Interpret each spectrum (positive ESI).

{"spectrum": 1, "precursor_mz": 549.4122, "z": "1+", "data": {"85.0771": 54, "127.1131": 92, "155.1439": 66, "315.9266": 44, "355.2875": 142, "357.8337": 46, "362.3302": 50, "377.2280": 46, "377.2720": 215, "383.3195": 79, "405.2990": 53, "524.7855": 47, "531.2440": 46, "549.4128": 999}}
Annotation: Best ion formula, uncertain: C31H58NaO6+. Observed at 7.2 min.

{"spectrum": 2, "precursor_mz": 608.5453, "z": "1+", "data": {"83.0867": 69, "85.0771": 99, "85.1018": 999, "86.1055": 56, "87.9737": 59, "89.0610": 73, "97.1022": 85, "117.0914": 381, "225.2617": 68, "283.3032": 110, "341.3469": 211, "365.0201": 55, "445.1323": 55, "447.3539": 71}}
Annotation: Low-mass fragments fit 117.0914 C6H13O2+, 85.1018 C6H13+. Observed at 7.2 min.

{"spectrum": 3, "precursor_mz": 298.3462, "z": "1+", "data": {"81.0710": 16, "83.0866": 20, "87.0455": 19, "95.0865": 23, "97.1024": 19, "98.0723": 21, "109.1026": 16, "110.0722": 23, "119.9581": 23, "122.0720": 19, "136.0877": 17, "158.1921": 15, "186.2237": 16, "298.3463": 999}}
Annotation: Best ion formula, uncertain: C20H44N+. This scan alone may not settle the call. Observed at 7.3 min.

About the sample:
Listed for the study as a whole: Homo sapiens, environmental samples
Acquired on: Orbitrap (Q-Exactive)
Preparation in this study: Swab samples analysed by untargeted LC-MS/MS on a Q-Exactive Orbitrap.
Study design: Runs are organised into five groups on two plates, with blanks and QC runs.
Sample: material: swab
Accession: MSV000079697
